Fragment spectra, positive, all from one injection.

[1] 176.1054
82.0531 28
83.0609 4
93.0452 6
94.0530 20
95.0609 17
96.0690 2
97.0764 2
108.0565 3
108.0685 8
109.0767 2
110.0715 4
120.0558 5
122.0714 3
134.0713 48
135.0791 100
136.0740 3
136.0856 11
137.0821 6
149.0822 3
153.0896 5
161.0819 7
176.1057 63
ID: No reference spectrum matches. Formula: undetermined. Small ions: 137.0821 C6H9N4+, 134.0713 C7H8N3+. Eluted at 407 s.

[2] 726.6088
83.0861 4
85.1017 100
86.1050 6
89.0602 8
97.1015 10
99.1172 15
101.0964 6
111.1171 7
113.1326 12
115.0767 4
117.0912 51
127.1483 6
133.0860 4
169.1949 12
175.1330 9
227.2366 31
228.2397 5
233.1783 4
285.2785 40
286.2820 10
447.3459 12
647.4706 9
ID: Tentative composition C39H84NO10+. Confidence 0.67. Eluted at 405 s.
Peaks: 83.0861 C6H11+ | 85.1017 C6H13+ | 97.1015 C7H13+ | 99.1172 C7H15+ | 101.0964 C6H13O+ | 111.1171 C8H15+ | 113.1326 C8H17+ | 117.0912 C6H13O2+ | 127.1483 C9H19+ | 169.1949 C12H25+ | 175.1330 C9H19O3+ | 227.2366 C15H31O+ | 285.2785 C18H37O2+
Structure candidates for C39H80O10 [M+NH4]+, most likely first: CCCCCCCCCCCCOCC(C)OCC(C)OCC(C)OCC(C)OCC(C)OCC(C)OCC(C)OCC(C)OCC(C)O (in silico), p=13% | CCCCCCCCCCCCOC(C)COC(C)COC(C)COC(C)COC(C)COC(C)COC(C)COC(C)COC(C)CO, p=6% | CCCCCCCCCCCCCCCOCC(C)OCC(C)OCC(C)OCC(C)OCC(C)OCC(C)OCCOCCOCCO, p=4% | not listed, p=77%

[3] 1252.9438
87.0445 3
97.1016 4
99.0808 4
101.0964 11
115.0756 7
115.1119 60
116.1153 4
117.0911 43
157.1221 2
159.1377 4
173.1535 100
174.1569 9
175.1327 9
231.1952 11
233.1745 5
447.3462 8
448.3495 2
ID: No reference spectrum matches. Formula: undetermined. Small ions: 117.0911 C6H13O2+, 115.1119 C7H15O+, 115.0756 C6H11O2+, 101.0964 C6H13O+. Eluted at 406 s.

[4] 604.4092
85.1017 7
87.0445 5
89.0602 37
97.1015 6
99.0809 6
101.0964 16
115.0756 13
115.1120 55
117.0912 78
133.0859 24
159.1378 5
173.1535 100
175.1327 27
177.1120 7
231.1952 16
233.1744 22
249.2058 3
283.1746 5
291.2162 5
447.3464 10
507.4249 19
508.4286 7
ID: [M+NH4]+ of C28H58O10S; a weak lead is CCCCCCCCCCCCCCCCOCCOCCOCCOCCOCCOCCOS(=O)(=O)O or something close to it. A better scan would help confirm this. Confidence 0.64. Eluted at 399 s.
Peaks: 85.1017 C6H13+ | 87.0445 C4H7O2+ | 89.0602 C4H9O2+ | 97.1015 C7H13+ | 99.0809 C6H11O+ | 101.0964 C6H13O+ | 115.0756 C6H11O2+ | 115.1120 C7H15O+ | 117.0912 C6H13O2+ | 159.1378 C9H19O2+ | 173.1535 C10H21O2+ | 175.1327 C9H19O3+ | 177.1120 C8H17O4+ | 231.1952 C13H27O3+ | 233.1744 C12H25O4+ | 283.1746 C12H27O7+ | 291.2162 C15H31O5+ | 507.4249 C28H59O7+ loss of H3NO3S
Structure candidates for C28H58O10S [M+NH4]+, most likely first: CCCCCCCCCCCCCCCCOCCOCCOCCOCCOCCOCCOS(=O)(=O)O, p=64% | not listed, p=36%

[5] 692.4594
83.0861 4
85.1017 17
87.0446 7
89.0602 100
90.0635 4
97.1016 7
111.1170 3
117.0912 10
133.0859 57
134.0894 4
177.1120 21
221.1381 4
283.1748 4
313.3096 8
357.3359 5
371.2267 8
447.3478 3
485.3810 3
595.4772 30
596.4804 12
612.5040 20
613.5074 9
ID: Tentative composition C35H66NO12+. This spectrum alone may not be enough to confirm it. Confidence 0.72. Eluted at 398 s.
Peaks: 83.0861 C6H11+ | 85.1017 C6H13+ | 87.0446 C4H7O2+ | 89.0602 C4H9O2+ | 97.1016 C7H13+ | 117.0912 C6H13O2+ | 177.1120 C8H17O4+ | 221.1381 C10H21O5+ | 313.3096 C20H41O2+ | 357.3359 C22H45O3+ | 371.2267 C16H35O9+
Structure candidates for C35H62O12 [M+NH4]+, most likely first: CCCCCCCCc1ccc(OCCOCCOCCOCCOCCOCCOCCOCCOCCOCCC(=O)O)cc1, p=12% | CCCCCCCCc1ccc(OCCOCCOCCOCCOCCOCCOCCOCCOCCOCC(=O)OC)cc1, p=4% | not listed, p=84%

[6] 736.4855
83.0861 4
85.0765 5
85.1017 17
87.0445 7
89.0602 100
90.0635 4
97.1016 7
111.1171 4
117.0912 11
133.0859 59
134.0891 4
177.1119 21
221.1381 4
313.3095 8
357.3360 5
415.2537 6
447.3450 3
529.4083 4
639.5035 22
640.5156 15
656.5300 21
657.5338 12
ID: [M+NH4]+ of C34H70O13S; a weak lead is CCCCCCCCCCCCCCCCOCCOCCOCCOCCOCCOCCOCCOCCOCCOS(=O)(=O)O or something close to it. Confidence 0.56. Eluted at 398 s.
Peaks: 83.0861 C6H11+ | 85.1017 C6H13+ | 87.0445 C4H7O2+ | 89.0602 C4H9O2+ | 97.1016 C7H13+ | 117.0912 C6H13O2+ | 177.1119 C8H17O4+ | 313.3095 C20H41O2+ | 357.3360 C22H45O3+ | 415.2537 C18H39O10+ | 639.5035 C34H71O10+ loss of H3NO3S
Structure candidates for C34H70O13S [M+NH4]+, most likely first: CCCCCCCCCCCCCCCCOCCOCCOCCOCCOCCOCCOCCOCCOCCOS(=O)(=O)O, p=56% | not listed, p=44%

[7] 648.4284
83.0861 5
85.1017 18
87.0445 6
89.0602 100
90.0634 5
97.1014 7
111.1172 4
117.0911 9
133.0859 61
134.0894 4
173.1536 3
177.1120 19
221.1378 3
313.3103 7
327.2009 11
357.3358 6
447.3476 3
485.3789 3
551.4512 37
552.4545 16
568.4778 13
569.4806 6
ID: Tentative composition C33H62NO11+. This spectrum alone may not be enough to confirm it. Confidence 0.63. Eluted at 396 s.
Peaks: 83.0861 C6H11+ | 85.1017 C6H13+ | 87.0445 C4H7O2+ | 89.0602 C4H9O2+ | 97.1014 C7H13+ | 117.0911 C6H13O2+ | 177.1120 C8H17O4+ | 313.3103 C20H41O2+ | 327.2009 C14H31O8+ | 357.3358 C22H45O3+

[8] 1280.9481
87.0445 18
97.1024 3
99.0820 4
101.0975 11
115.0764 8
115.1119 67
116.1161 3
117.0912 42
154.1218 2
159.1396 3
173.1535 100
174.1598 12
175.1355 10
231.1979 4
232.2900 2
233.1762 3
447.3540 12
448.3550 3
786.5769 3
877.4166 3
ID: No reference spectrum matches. Formula: undetermined. Small ions: 117.0912 C6H13O2+, 115.1119 C7H15O+, 87.0445 C4H7O2+. Eluted at 407 s.

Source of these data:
Listed for the study as a whole: Homo sapiens, environmental samples
Acquired on: Orbitrap (Q-Exactive)
Preparation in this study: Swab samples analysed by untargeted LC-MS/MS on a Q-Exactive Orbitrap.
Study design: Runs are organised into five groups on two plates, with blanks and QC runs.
Material: swab
